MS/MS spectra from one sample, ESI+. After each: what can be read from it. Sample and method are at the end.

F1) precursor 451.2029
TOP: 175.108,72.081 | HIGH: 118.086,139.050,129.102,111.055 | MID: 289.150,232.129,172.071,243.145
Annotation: Tentative composition C17H31N4O10+. Class: Carboxylic acids and derivatives. Retention time: 0.4 min.
Fragment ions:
289.150: C11H21N4O5+
243.145: C10H19N4O3+
232.129: C9H18N3O4+
175.108: C7H15N2O3+
172.071: C6H10N3O3+
139.050: C6H7N2O2+
129.102: C6H13N2O+
118.086: C5H12NO2+
111.055: C5H7N2O+
72.081: C4H10N+

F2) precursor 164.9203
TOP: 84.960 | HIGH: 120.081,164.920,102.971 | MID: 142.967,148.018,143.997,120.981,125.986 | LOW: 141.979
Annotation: Reads as inorganic or metal-containing ion. Retention time: 1.5 min.

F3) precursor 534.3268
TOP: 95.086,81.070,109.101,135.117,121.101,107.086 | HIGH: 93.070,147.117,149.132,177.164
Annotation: Likely formula C26H44O10 ([M+NH4]+, ion C26H48NO10+). Retention time: 3.7 min.
Fragment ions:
177.164: C13H21+
149.132: C11H17+
147.117: C11H15+
135.117: C10H15+
121.101: C9H13+
109.101: C8H13+
107.086: C8H11+
95.086: C7H11+
93.070: C7H9+
81.070: C6H9+

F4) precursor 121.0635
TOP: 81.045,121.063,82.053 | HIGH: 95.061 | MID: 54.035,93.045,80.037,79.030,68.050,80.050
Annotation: Fragments with one fitting formula: 93.045 C5H5N2+, 81.045 C4H5N2+, 80.050 C5H6N+. Retention time: 7.9 min.

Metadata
Sample origin: Homo sapiens
Acquired on: Q Exactive
Study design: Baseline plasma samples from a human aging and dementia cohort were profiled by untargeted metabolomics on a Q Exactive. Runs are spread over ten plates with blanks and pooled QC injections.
Material: blood plasma
Project: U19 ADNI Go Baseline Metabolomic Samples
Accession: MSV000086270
